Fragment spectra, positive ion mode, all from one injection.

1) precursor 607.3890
strong (>30%): 495.265 [C30H40O4P+ (loss of C8H16)]
medium (5-30%): 439.203 [C26H32O4P+ (loss of C12H24)] 551.328 [C34H48O4P+ (loss of C4H8)]
Assignment: Ion C38H56O4P+, likely [M+H]+ of C38H55O4P; structure open. Confidence 0.88. tR 21.1 min.
Chance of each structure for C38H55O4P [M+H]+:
  CC(C)(C)c1ccc(OP(=O)(Oc2ccc(C(C)(C)C)cc2C(C)(C)C)Oc2ccc(C(C)(C)C)cc2C(C)(C)C)cc1 (in silico) 0.16
  (2-tert-butylphenyl) bis(2,4-ditert-butylphenyl) phosphate, CC(C)(C)c1ccc(OP(=O)(Oc2ccccc2C(C)(C)C)Oc2ccc(C(C)(C)C)cc2C(C)(C)C)c(C(C)(C)C)c1 0.04
  something else 0.80

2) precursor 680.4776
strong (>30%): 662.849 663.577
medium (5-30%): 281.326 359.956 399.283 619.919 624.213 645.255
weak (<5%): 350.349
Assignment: Ion formula probably C42H67NO4P+. This ion alone may not settle the call. Some main peaks are unassigned, so the spectrum may be mixed. tR 21.1 min.

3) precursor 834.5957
strong (>30%): 146.982 [C2H5NaO4P+] 651.531 775.524 [C43H77NaO8P+ (loss of C3H9N)] 834.598 [C46H86NNaO8P+ precursor]
medium (5-30%): 184.073 629.550
Assignment: Ion formula probably C46H86NNaO8P+. Class: Glycerophospholipids. Confidence 0.59. tR 21.1 min.

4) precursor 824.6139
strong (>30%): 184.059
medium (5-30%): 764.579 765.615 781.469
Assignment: Ion formula probably C47H87NO8P+. tR 21.4 min.

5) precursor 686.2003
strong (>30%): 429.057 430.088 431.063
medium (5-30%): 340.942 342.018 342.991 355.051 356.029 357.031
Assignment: Likely siloxane background ion. This scan alone may not settle the call. Confidence 0.93. tR 21.6 min.

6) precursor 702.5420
strong (>30%): 364.231 390.273
medium (5-30%): 313.272 [C19H37O3+] 339.297 392.234 684.533 [C39H75NO6P+ (loss of H2O)]
Assignment: Ion C39H77NO7P+, likely [M+H]+ of C39H76NO7P; structure open. This scan alone may not settle the call. Confidence 0.75. tR 21.6 min.

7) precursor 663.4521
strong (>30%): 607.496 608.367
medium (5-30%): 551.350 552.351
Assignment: Ion formula probably C42H64O4P+. This scan alone may not settle the call. Some main peaks are unassigned, so the spectrum may be mixed. tR 21.6 min.

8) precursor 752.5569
strong (>30%): 392.248 [C23H37O3P+•]
medium (5-30%): 361.275 734.510
Assignment: Ion formula probably C43H79NO7P+. Class: Glycerophospholipids. Confidence 0.83. tR 21.7 min.

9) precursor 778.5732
strong (>30%): 387.276 [C24H37NO3+•] 392.279 [C23H38NO4+] 418.279
medium (5-30%): 361.264 760.557
Assignment: A weak lead: PE 40:4, C45H82NO8P, [M+H-H2O]+. This scan alone may not settle the call. Confidence 0.66. tR 21.8 min.

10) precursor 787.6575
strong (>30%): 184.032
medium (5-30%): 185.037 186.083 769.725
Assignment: Ion formula probably C45H90N2O6P+. What was isolated is the M+2 isotope of that ion. tR 21.8 min.

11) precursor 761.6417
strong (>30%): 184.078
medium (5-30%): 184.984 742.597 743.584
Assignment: Ion formula probably C43H88N2O6P+. What was isolated is the M+2 isotope of that ion. tR 21.8 min.

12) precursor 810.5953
strong (>30%): 146.982 [C2H5NaO4P+] 184.073 605.551 [C39H73O4+] 627.532 [C39H72NaO4+ (loss of C5H14NO4P)] 751.524 [C41H77NaO8P+ (loss of C3H9N)] 810.599 [C44H86NNaO8P+ precursor]
Assignment: The ion is C44H86NNaO8P+. This scan alone may not settle the call. Confidence 0.92. tR 21.8 min.

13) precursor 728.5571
strong (>30%): 392.261
medium (5-30%): 337.274 [C21H37O3+] 710.556
Assignment: Ion formula probably C41H79NO7P+. Class: Glycerophospholipids. Confidence 0.68. tR 21.9 min.

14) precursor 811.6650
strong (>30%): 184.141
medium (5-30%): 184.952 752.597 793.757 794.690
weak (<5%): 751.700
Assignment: Ion formula probably C47H92N2O6P+. This scan alone may not settle the call. Some main peaks are unassigned, so the spectrum may be mixed. tR 21.9 min.

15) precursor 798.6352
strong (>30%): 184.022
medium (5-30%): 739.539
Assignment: Ion formula probably C46H89NO7P+. This scan alone may not settle the call. tR 22.1 min.

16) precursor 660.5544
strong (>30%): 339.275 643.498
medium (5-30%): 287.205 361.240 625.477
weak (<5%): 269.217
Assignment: Ion formula probably C41H74NO5+. Some main peaks are unassigned, so the spectrum may be mixed. tR 22.1 min.

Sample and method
Sample origin: Homo sapiens
Sample: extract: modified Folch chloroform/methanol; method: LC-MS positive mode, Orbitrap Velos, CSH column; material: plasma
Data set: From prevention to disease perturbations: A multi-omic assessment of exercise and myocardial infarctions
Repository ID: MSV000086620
